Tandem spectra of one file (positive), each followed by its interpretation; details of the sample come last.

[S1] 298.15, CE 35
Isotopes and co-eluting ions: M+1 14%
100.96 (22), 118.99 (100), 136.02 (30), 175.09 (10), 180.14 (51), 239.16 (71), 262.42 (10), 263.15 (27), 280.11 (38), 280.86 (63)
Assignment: Ion formula probably C11H24NO8+. The call may need more than this one scan. Retention time: 14.0 min.

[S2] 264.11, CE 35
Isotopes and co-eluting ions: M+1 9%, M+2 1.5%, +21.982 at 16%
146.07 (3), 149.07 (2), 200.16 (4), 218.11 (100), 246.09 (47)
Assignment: Ion formula probably C10H18NO7+. The call may need more than this one scan. Retention time: 18.0 min.

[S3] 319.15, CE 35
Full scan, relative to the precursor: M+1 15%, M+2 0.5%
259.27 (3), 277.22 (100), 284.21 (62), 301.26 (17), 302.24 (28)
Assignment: Ion formula probably C18H23O5+. The call may need more than this one scan. Retention time: 18.6 min.

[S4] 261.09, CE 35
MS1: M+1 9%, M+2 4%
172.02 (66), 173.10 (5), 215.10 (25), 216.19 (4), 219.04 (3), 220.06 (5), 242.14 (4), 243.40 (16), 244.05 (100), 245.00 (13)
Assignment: Ion formula probably C10H17N2O4S+. The call may need more than this one scan. Retention time: 14.6 min.

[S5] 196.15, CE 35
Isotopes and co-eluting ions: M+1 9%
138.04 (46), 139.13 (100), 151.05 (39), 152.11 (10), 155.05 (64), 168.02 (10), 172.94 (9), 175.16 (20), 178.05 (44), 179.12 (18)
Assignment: Ion formula probably C9H18N5+. The call may need more than this one scan. Retention time: 13.8 min.

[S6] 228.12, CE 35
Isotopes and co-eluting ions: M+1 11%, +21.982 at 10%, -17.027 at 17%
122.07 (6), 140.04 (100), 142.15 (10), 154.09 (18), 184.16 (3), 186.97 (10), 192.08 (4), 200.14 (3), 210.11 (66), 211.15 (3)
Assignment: Ion formula probably C11H18NO4+. The call may need more than this one scan. Retention time: 16.3 min.

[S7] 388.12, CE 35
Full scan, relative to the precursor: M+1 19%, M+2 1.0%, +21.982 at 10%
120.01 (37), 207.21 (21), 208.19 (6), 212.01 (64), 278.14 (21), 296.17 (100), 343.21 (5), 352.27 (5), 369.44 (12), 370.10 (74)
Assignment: Ion formula probably C17H18N5O6+. The call may need more than this one scan. Retention time: 17.4 min.

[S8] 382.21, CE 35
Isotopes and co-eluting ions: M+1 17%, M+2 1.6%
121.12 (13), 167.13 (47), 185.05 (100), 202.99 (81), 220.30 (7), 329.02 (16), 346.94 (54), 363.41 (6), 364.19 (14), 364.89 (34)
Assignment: Ion formula probably C16H32NO9+. The call may need more than this one scan. Retention time: 17.9 min.

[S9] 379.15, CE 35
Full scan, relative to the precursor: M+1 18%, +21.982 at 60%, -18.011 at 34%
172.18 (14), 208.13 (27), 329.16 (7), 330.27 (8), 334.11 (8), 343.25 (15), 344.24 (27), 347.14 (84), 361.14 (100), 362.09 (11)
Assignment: Ion formula probably C18H23N2O7+. The call may need more than this one scan. Retention time: 17.2 min.

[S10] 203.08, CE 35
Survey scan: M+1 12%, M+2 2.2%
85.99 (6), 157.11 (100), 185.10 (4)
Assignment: Ion formula probably C11H11N2O2+. The call may need more than this one scan. Retention time: 13.7 min.

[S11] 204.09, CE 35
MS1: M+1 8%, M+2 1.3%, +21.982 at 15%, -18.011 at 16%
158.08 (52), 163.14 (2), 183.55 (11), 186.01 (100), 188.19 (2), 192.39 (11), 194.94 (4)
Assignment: Ion formula probably C8H14NO5+. The call may need more than this one scan. Retention time: 18.2 min.

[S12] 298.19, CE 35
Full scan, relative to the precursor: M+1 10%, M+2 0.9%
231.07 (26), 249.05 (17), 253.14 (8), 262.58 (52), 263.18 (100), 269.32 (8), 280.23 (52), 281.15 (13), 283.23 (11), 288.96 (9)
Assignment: Ion formula probably C12H28NO7+. The call may need more than this one scan. Retention time: 13.4 min.

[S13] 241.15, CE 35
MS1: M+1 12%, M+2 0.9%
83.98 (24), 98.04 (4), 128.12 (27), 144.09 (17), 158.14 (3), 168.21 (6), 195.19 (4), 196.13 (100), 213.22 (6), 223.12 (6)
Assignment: Ion formula probably C12H21N2O3+. The call may need more than this one scan. Confidence 0.74. Retention time: 12.8 min.

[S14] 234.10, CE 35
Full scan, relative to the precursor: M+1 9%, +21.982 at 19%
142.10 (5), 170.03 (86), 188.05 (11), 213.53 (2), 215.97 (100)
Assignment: Ion formula probably C9H16NO6+. The call may need more than this one scan. Retention time: 17.3 min.

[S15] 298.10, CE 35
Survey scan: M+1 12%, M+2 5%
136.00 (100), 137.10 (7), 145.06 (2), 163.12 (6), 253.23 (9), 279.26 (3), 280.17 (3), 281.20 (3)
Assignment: Ion formula probably C11H16N5O3S+. The call may need more than this one scan. Confidence 0.78. Retention time: 17.2 min.
Chance of each structure for C11H15N5O3S [M+H]+: 5'-methylthioadenosine, CSCC1OC(n2cnc3c(N)ncnc32)C(O)C1O, p=0.53 | something else, p=0.47

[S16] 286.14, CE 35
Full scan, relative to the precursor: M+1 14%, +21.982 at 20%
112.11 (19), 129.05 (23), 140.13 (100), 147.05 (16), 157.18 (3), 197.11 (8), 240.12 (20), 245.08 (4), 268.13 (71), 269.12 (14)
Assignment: Ion formula probably C12H20N3O5+. The call may need more than this one scan. Retention time: 14.6 min.

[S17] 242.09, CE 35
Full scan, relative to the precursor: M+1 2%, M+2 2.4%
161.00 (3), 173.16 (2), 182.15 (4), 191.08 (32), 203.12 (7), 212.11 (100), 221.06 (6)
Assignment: Reads as multiply charged ion. Another ion of the same compound would help confirm this. Confidence 0.90. Retention time: 14.3 min.

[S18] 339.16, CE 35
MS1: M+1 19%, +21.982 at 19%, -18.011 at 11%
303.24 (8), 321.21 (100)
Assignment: Ion formula probably C16H23N2O6+. The call may need more than this one scan. Retention time: 17.2 min.

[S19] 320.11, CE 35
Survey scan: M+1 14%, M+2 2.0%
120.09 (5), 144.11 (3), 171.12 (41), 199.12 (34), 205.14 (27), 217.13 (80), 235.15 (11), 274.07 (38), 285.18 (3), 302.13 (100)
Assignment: Ion formula probably C11H18N3O8+. The call may need more than this one scan. Retention time: 13.9 min.

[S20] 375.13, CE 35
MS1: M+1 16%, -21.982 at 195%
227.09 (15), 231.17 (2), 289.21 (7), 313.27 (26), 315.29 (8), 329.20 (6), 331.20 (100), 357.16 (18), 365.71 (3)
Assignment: Ion formula probably C14H24NaO10+. The call may need more than this one scan. Retention time: 16.9 min.

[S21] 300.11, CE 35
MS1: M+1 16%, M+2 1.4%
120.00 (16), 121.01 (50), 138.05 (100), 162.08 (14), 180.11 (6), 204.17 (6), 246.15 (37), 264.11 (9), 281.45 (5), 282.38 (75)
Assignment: Ion formula probably C13H18NO7+. The call may need more than this one scan. Confidence 0.77. Retention time: 14.3 min.

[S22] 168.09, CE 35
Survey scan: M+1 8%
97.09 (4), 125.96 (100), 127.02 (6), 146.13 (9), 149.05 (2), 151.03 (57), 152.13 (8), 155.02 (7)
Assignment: Ion formula probably C6H10N5O+. The call may need more than this one scan. Retention time: 13.6 min.

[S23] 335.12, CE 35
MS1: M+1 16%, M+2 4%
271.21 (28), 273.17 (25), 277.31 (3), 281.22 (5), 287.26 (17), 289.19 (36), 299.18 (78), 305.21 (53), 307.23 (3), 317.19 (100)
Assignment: Ion formula probably C16H19N2O6+. The call may need more than this one scan. Retention time: 17.3 min.

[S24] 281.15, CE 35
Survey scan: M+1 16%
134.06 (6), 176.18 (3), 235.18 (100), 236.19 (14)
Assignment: Ion formula probably C14H21N2O4+. The call may need more than this one scan. Retention time: 15.9 min.

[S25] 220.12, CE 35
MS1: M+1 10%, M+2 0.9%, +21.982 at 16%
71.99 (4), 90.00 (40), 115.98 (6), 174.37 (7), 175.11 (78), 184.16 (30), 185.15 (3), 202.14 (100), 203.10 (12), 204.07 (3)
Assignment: Ion formula probably C9H18NO5+. The call may need more than this one scan. Retention time: 15.9 min.

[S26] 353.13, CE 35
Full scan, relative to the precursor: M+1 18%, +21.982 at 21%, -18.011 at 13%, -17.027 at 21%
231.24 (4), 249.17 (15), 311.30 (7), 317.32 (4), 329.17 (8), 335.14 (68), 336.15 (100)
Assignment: Ion formula probably C16H21N2O7+. The call may need more than this one scan. Retention time: 18.0 min.

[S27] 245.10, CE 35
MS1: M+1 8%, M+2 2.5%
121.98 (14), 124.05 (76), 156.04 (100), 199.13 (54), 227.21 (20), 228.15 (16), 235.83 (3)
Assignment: Ion formula probably C18H13O+. The call may need more than this one scan. Retention time: 14.9 min.

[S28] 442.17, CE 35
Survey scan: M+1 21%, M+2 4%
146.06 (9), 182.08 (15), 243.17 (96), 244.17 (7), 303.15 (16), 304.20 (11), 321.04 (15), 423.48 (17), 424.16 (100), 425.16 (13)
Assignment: Ion formula probably C19H28N3O7S+. The call may need more than this one scan. Retention time: 16.7 min.

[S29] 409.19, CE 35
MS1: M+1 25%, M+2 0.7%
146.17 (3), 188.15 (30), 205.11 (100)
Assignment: Ion formula probably C22H25N4O4+. The call may need more than this one scan. Confidence 0.84. Retention time: 17.8 min.
Chance of each structure: Tryptophan, NC(Cc1c[nH]c2ccccc12)C(=O)O as [2M+H]+, p=0.30 | NCC(=O)NC(Cc1ccccc1)C(=O)NC(Cc1c[nH]c2ccccc12)C(=O)O as [M+H]+, p=0.04 | NC(Cc1ccccc1)C(=O)NCC(=O)NC(Cc1c[nH]c2ccccc12)C(=O)O as [M+H]+, p=0.03 | something else, p=0.63

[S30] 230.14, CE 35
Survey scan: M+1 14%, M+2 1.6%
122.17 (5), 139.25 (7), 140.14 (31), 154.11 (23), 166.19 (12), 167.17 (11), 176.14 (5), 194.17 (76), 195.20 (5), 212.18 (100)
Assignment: Ion formula probably C11H20NO4+. The call may need more than this one scan. Retention time: 15.5 min.

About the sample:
Listed for the study as a whole: Medicago truncatula, blank sample
Mass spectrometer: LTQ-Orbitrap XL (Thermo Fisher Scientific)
This injection: tissue: shoot; organism: Medicago truncatula; cultivar: Jemalong A17; treatment: Unlabeled
Study: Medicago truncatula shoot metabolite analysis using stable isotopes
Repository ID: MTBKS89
